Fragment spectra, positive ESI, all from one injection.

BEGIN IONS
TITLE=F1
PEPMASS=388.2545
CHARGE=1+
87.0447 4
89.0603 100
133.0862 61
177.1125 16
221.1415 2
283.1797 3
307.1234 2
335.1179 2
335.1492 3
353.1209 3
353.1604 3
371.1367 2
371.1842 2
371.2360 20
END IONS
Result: [M+NH4]+ of C16H34O9; best candidate, uncertain: Octaethylene glycol, OCCOCCOCCOCCOCCOCCOCCOCCO. (p = 0.59). RT = 200 s.
Peaks:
- 87.0447 C4H7O2+
- 89.0603 C4H9O2+
- 133.0862 C6H13O3+
- 177.1125 C8H17O4+
Structure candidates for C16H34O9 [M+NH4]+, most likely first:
- Octaethylene glycol, OCCOCCOCCOCCOCCOCCOCCOCCO, p=0.59
- something else, p=0.41

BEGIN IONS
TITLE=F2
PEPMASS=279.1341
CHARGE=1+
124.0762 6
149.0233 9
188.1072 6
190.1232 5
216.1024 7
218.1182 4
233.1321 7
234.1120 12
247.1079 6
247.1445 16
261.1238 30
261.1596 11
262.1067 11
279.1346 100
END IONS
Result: Best ion formula, uncertain: C14H19N2O4+. (p = 0.90). RT = 210 s.
Peaks:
- 124.0762 C7H10NO+
- 149.0233 C8H5O3+
- 188.1072 C12H14NO+ (C2H5NO3 lost)
- 190.1232 C12H16NO+ (C2H3NO3 lost)
- 216.1024 C13H14NO2+ (CH5NO2 lost)
- 218.1182 C13H16NO2+ (CH3NO2 lost)
- 247.1079 C13H15N2O3+ (CH4O lost)
- 261.1238 C14H17N2O3+ (H2O lost)
- 279.1346 C14H19N2O4+ (precursor)

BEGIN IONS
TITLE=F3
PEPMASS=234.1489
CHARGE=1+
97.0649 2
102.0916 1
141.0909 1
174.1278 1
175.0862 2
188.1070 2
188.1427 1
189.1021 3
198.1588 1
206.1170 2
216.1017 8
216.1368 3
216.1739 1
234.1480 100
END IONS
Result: Mass differences fit C2H6O to 188.1070, C2H4O2 to 174.1278. Small ions: 174.1278 C12H16N+, 102.0916 C5H12NO+, 97.0649 C6H9O+. RT = 195 s

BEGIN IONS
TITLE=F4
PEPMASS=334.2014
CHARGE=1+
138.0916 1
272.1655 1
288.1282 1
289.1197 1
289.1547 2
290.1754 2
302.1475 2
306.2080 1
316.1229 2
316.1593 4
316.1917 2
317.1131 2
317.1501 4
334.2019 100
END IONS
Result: Best ion formula, uncertain: C19H28NO4+. RT = 218 s

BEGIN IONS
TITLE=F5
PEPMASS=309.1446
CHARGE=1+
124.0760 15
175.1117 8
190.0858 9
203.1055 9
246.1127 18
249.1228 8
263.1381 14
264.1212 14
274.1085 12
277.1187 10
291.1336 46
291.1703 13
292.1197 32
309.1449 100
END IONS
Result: Composition C15H21N2O5+; not identified further. (p = 0.99). RT = 225 s.
Peaks:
- 124.0760 C7H10NO+
- 175.1117 C12H15O+
- 246.1127 C14H16NO3+ (CH5NO2 lost)
- 274.1085 C15H16NO4+ (H2O + NH3 lost)
- 277.1187 C14H17N2O4+ (CH4O lost)
- 292.1197 C15H18NO5+ (NH3 lost)
- 309.1449 C15H21N2O5+ (precursor)

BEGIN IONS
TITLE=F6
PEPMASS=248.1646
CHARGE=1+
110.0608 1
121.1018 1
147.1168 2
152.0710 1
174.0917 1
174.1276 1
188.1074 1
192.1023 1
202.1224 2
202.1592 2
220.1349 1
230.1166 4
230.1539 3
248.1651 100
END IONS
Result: Composition C15H22NO2+; not identified further. (p = 1.00). RT = 201 s.
Peaks:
- 110.0608 C6H8NO+
- 121.1018 C9H13+
- 147.1168 C11H15+
- 152.0710 C8H10NO2+ (C7H12 lost)
- 174.0917 C11H12NO+ (C4H10O lost)
- 174.1276 C12H16N+ (C3H6O2 lost)
- 188.1074 C12H14NO+ (C3H8O lost)
- 192.1023 C11H14NO2+ (C4H8 lost)
- 202.1224 C13H16NO+ (C2H6O lost)
- 202.1592 C14H20N+ (CH2O2 lost)
- 220.1349 C13H18NO2+ (C2H4 lost)
- 230.1539 C15H20NO+ (H2O lost)
- 248.1651 C15H22NO2+ (precursor)

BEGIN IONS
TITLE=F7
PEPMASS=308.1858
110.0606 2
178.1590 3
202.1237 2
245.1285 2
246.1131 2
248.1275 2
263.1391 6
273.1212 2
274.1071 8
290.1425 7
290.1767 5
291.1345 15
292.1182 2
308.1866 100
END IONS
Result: Composition C17H26NO4+; not identified further. A better scan would help confirm this. RT = 201 s

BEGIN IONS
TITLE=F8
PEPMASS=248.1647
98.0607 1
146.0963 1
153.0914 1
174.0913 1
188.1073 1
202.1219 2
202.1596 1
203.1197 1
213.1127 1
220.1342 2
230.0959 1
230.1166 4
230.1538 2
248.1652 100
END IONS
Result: Composition C15H22NO2+; not identified further. (p = 0.93). RT = 194 s.
Peaks:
- 98.0607 C5H8NO+
- 146.0963 C10H12N+
- 153.0914 C9H13O2+ (C6H9N lost)
- 174.0913 C11H12NO+ (C4H10O lost)
- 188.1073 C12H14NO+ (C3H8O lost)
- 202.1596 C14H20N+ (CH2O2 lost)
- 220.1342 C13H18NO2+ (C2H4 lost)
- 230.1538 C15H20NO+ (H2O lost)
- 248.1652 C15H22NO2+ (precursor)

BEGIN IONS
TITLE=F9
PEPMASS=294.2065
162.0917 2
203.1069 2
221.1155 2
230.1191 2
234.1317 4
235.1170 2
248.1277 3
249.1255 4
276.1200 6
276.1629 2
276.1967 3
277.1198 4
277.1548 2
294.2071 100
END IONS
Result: Best ion formula, uncertain: C17H28NO3+. RT = 207 s

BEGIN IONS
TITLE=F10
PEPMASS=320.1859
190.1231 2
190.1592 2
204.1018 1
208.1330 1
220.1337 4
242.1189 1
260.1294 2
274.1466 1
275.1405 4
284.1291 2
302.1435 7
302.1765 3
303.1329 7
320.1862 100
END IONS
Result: Likely formula C18H25NO4 ([M+H]+, ion C18H26NO4+). (p = 0.79). RT = 205 s.
Peaks:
- 190.1231 C12H16NO+
- 190.1592 C13H20N+
- 204.1018 C12H14NO2+
- 208.1330 C12H18NO2+
- 220.1337 C13H18NO2+
- 242.1189 C15H16NO2+ (C3H10O2 lost)
- 260.1294 C15H18NO3+ (C3H8O lost)
- 302.1765 C18H24NO3+ (H2O lost)
- 320.1862 C18H26NO4+ (precursor)

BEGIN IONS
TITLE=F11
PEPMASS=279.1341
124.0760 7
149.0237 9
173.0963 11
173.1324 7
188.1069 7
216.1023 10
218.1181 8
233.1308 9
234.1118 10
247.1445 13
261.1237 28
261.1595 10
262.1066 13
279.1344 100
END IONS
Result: Best ion formula, uncertain: C14H19N2O4+. (p = 0.81). RT = 198 s.
Peaks:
- 124.0760 C7H10NO+
- 149.0237 C8H5O3+
- 173.0963 C12H13O+
- 173.1324 C13H17+
- 188.1069 C12H14NO+ (C2H5NO3 lost)
- 216.1023 C13H14NO2+ (CH5NO2 lost)
- 218.1181 C13H16NO2+ (CH3NO2 lost)
- 261.1237 C14H17N2O3+ (H2O lost)
- 279.1344 C14H19N2O4+ (precursor)

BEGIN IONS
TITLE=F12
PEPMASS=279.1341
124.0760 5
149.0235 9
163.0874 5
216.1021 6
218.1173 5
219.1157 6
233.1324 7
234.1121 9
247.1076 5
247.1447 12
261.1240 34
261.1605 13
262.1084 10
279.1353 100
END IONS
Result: Best ion formula, uncertain: C14H19N2O4+. (p = 0.90). RT = 204 s.
Peaks:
- 124.0760 C7H10NO+
- 149.0235 C8H5O3+
- 163.0874 C9H11N2O+
- 216.1021 C13H14NO2+ (CH5NO2 lost)
- 218.1173 C13H16NO2+ (CH3NO2 lost)
- 247.1076 C13H15N2O3+ (CH4O lost)
- 261.1240 C14H17N2O3+ (H2O lost)
- 262.1084 C14H16NO4+ (NH3 lost)
- 279.1353 C14H19N2O4+ (precursor)

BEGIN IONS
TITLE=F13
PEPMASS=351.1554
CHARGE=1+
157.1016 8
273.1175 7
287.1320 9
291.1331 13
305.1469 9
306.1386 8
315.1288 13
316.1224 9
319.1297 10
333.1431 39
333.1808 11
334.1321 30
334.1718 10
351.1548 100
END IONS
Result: Best ion formula, uncertain: C17H23N2O6+. A better scan would help confirm this. RT = 205 s

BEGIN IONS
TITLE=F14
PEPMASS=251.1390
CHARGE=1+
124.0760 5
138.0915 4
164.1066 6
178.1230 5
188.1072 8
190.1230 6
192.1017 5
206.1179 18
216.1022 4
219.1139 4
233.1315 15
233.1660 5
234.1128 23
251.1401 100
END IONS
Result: Likely formula C13H18N2O3 ([M+H]+, ion C13H19N2O3+). (p = 0.71). RT = 225 s.
Peaks:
- 124.0760 C7H10NO+
- 138.0915 C8H12NO+
- 164.1066 C10H14NO+ (C3H5NO2 lost)
- 178.1230 C11H16NO+ (C2H3NO2 lost)
- 188.1072 C12H14NO+ (CH5NO2 lost)
- 190.1230 C12H16NO+ (CH3NO2 lost)
- 192.1017 C11H14NO2+ (C2H5NO lost)
- 206.1179 C12H16NO2+ (CH3NO lost)
- 216.1022 C13H14NO2+ (H2O + NH3 lost)
- 219.1139 C12H15N2O2+ (CH4O lost)
- 234.1128 C13H16NO3+ (NH3 lost)
- 251.1401 C13H19N2O3+ (precursor)

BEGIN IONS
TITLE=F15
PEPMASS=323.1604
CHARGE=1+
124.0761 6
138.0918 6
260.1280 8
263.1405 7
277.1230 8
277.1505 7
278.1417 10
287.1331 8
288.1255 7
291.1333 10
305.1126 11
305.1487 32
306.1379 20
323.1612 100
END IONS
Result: Composition C16H23N2O5+; not identified further. A better scan would help confirm this. RT = 203 s

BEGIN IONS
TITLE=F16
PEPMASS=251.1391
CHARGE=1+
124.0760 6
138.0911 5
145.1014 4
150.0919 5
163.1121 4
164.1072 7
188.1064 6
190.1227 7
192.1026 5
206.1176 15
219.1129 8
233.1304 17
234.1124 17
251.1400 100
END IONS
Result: Likely formula C13H18N2O3 ([M+H]+, ion C13H19N2O3+). (p = 0.71). RT = 213 s.
Peaks:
- 124.0760 C7H10NO+
- 138.0911 C8H12NO+
- 145.1014 C11H13+
- 150.0919 C9H12NO+
- 163.1121 C11H15O+ (C2H4N2O2 lost)
- 164.1072 C10H14NO+ (C3H5NO2 lost)
- 190.1227 C12H16NO+ (CH3NO2 lost)
- 192.1026 C11H14NO2+ (C2H5NO lost)
- 206.1176 C12H16NO2+ (CH3NO lost)
- 219.1129 C12H15N2O2+ (CH4O lost)
- 234.1124 C13H16NO3+ (NH3 lost)
- 251.1400 C13H19N2O3+ (precursor)

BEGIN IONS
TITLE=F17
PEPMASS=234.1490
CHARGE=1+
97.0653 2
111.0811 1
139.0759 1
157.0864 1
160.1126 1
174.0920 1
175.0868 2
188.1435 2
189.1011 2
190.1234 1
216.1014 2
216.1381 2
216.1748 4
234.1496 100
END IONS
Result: Composition C14H20NO2+; not identified further. (p = 0.92). RT = 202 s.
Peaks:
- 97.0653 C6H9O+
- 111.0811 C7H11O+
- 139.0759 C8H11O2+ (C6H9N lost)
- 160.1126 C11H14N+ (C3H6O2 lost)
- 174.0920 C11H12NO+ (C3H8O lost)
- 188.1435 C13H18N+ (CH2O2 lost)
- 190.1234 C12H16NO+ (C2H4O lost)
- 216.1381 C14H18NO+ (H2O lost)
- 234.1496 C14H20NO2+ (precursor)

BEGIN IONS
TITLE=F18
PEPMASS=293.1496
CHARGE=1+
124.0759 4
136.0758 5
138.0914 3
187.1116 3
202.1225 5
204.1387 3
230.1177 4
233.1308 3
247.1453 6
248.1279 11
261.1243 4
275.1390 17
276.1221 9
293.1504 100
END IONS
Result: Likely formula C15H20N2O4 ([M+H]+, ion C15H21N2O4+). (p = 0.73). RT = 218 s.
Peaks:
- 124.0759 C7H10NO+
- 136.0758 C8H10NO+
- 138.0914 C8H12NO+
- 187.1116 C13H15O+
- 202.1225 C13H16NO+ (C2H5NO3 lost)
- 204.1387 C13H18NO+ (C2H3NO3 lost)
- 230.1177 C14H16NO2+ (CH5NO2 lost)
- 247.1453 C14H19N2O2+ (CH2O2 lost)
- 248.1279 C14H18NO3+ (CH3NO lost)
- 261.1243 C14H17N2O3+ (CH4O lost)
- 275.1390 C15H19N2O3+ (H2O lost)
- 293.1504 C15H21N2O4+ (precursor)
Structure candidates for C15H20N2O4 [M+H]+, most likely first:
- Bripiodionen, CC(C)C1OC(=C2C(=O)C(CC(N)=O)N=C2O)C=CC1C, p=0.06
- Epiderstatin, CC1CC(C)C(O)=NC1=CC(=O)CC1CC(=O)N=C(O)C1, p=0.05
- something else, p=0.89

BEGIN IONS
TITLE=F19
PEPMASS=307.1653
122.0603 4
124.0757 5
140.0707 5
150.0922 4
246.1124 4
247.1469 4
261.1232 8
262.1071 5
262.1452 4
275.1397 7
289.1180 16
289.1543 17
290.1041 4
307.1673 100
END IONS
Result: Best ion formula, uncertain: C16H23N2O4+. A better scan would help confirm this. (p = 0.74). RT = 211 s.
Peaks:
- 122.0603 C7H8NO+
- 124.0757 C7H10NO+
- 140.0707 C7H10NO2+
- 150.0922 C9H12NO+
- 246.1124 C14H16NO3+ (C2H7NO lost)
- 262.1452 C15H20NO3+ (CH3NO lost)
- 275.1397 C15H19N2O3+ (CH4O lost)
- 307.1673 C16H23N2O4+ (precursor)

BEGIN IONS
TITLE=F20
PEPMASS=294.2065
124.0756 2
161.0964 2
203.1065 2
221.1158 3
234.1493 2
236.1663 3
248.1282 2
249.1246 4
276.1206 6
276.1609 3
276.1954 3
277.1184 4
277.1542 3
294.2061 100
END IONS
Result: Best ion formula, uncertain: C17H28NO3+. A better scan would help confirm this. RT = 213 s

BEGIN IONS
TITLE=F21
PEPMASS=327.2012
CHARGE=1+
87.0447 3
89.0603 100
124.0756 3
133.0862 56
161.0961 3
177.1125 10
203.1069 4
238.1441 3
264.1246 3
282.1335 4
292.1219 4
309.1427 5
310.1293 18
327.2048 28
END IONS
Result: [M+H]+ of C14H30O8; a weak lead is heptaethylene glycol, OCCOCCOCCOCCOCCOCCOCCO or something close to it. (p = 0.68). RT = 196 s.
Peaks:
- 89.0603 C4H9O2+
- 133.0862 C6H13O3+
- 177.1125 C8H17O4+
- 327.2048 C14H31O8+ (precursor)
Structure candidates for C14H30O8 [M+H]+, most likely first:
- heptaethylene glycol, OCCOCCOCCOCCOCCOCCOCCO, p=0.13
- something else, p=0.87

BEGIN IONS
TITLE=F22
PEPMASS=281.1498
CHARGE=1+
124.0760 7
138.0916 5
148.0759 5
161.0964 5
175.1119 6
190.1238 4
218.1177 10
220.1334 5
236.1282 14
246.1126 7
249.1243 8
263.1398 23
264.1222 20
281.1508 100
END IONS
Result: Best ion formula, uncertain: C14H21N2O4+. (p = 0.89). RT = 204 s.
Peaks:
- 124.0760 C7H10NO+
- 138.0916 C8H12NO+
- 148.0759 C9H10NO+
- 161.0964 C11H13O+
- 175.1119 C12H15O+
- 190.1238 C12H16NO+ (C2H5NO3 lost)
- 218.1177 C13H16NO2+ (CH5NO2 lost)
- 220.1334 C13H18NO2+ (CH3NO2 lost)
- 236.1282 C13H18NO3+ (CH3NO lost)
- 246.1126 C14H16NO3+ (H2O + NH3 lost)
- 249.1243 C13H17N2O3+ (CH4O lost)
- 263.1398 C14H19N2O3+ (H2O lost)
- 281.1508 C14H21N2O4+ (precursor)

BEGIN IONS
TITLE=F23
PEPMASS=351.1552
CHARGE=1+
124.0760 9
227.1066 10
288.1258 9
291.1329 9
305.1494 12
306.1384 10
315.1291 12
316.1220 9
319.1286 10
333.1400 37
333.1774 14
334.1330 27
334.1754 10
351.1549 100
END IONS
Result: Best ion formula, uncertain: C17H23N2O6+. A better scan would help confirm this. RT = 210 s

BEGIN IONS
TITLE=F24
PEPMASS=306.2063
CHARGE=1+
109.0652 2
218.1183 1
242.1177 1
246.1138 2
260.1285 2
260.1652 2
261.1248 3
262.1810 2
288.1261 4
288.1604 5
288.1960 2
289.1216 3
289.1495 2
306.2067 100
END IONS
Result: Best ion formula, uncertain: C18H28NO3+. (p = 0.78). RT = 219 s.
Peaks:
- 109.0652 C7H9O+
- 218.1183 C13H16NO2+ (C5H12O lost)
- 260.1652 C16H22NO2+ (C2H6O lost)
- 262.1810 C16H24NO2+ (C2H4O lost)
- 288.1960 C18H26NO2+ (H2O lost)
- 306.2067 C18H28NO3+ (precursor)

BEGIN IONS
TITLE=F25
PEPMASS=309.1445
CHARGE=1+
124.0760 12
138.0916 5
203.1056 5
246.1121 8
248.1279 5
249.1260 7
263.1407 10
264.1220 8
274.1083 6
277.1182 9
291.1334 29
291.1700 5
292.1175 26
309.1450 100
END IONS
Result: Composition C15H21N2O5+; not identified further. (p = 0.98). RT = 206 s.
Peaks:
- 124.0760 C7H10NO+
- 138.0916 C8H12NO+
- 248.1279 C14H18NO3+ (CH3NO2 lost)
- 263.1407 C14H19N2O3+ (CH2O2 lost)
- 274.1083 C15H16NO4+ (H2O + NH3 lost)
- 277.1182 C14H17N2O4+ (CH4O lost)
- 309.1450 C15H21N2O5+ (precursor)

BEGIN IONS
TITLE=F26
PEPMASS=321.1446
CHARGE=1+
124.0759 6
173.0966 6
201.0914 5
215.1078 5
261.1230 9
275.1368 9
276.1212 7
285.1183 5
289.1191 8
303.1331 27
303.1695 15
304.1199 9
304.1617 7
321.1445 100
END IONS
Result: Composition C16H21N2O5+; not identified further. (p = 0.98). RT = 209 s.
Peaks:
- 124.0759 C7H10NO+
- 173.0966 C12H13O+
- 201.0914 C13H13O2+
- 215.1078 C14H15O2+
- 289.1191 C15H17N2O4+ (CH4O lost)
- 304.1199 C16H18NO5+ (NH3 lost)
- 321.1445 C16H21N2O5+ (precursor)

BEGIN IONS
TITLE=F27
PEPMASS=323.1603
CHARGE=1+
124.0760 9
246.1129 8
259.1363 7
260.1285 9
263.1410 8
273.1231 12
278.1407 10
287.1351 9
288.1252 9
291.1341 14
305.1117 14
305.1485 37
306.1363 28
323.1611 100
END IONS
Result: Composition C16H23N2O5+; not identified further. (p = 0.99). RT = 209 s.
Peaks:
- 124.0760 C7H10NO+
- 246.1129 C14H16NO3+ (C2H7NO2 lost)
- 260.1285 C15H18NO3+ (CH5NO2 lost)
- 291.1341 C15H19N2O4+ (CH4O lost)
- 323.1611 C16H23N2O5+ (precursor)

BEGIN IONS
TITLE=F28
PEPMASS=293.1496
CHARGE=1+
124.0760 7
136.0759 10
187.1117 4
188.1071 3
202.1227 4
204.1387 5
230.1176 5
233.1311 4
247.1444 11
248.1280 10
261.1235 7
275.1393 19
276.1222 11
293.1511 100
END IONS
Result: Likely formula C15H20N2O4 ([M+H]+, ion C15H21N2O4+). (p = 0.73). RT = 223 s.
Peaks:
- 124.0760 C7H10NO+
- 136.0759 C8H10NO+
- 187.1117 C13H15O+
- 188.1071 C12H14NO+
- 202.1227 C13H16NO+ (C2H5NO3 lost)
- 204.1387 C13H18NO+ (C2H3NO3 lost)
- 230.1176 C14H16NO2+ (CH5NO2 lost)
- 247.1444 C14H19N2O2+ (CH2O2 lost)
- 248.1280 C14H18NO3+ (CH3NO lost)
- 261.1235 C14H17N2O3+ (CH4O lost)
- 275.1393 C15H19N2O3+ (H2O lost)
- 293.1511 C15H21N2O4+ (precursor)
Structure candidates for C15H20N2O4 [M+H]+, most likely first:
- Bripiodionen, CC(C)C1OC(=C2C(=O)C(CC(N)=O)N=C2O)C=CC1C, p=0.06
- Epiderstatin, CC1CC(C)C(O)=NC1=CC(=O)CC1CC(=O)N=C(O)C1, p=0.05
- something else, p=0.89

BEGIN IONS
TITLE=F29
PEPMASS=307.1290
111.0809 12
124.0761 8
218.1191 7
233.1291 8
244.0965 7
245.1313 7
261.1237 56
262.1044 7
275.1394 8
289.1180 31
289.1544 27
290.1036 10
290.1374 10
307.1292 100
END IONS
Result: Best ion formula, uncertain: C15H19N2O5+. (p = 0.85). RT = 200 s.
Peaks:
- 111.0809 C7H11O+
- 124.0761 C7H10NO+
- 218.1191 C13H16NO2+ (C2H3NO3 lost)
- 233.1291 C13H17N2O2+ (C2H2O3 lost)
- 261.1237 C14H17N2O3+ (CH2O2 lost)
- 290.1036 C15H16NO5+ (NH3 lost)
- 307.1292 C15H19N2O5+ (precursor)

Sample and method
Source given for the study: environmental samples
Mass spectrometer: Q Exactive
Setting: California Current Ecosystem, open ocean
Extract: solid-phase extraction, PPL cartridge
Material: seawater dissolved organic matter
Dataset: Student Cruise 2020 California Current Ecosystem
Tags: DOM, Ocean, CCE
Repository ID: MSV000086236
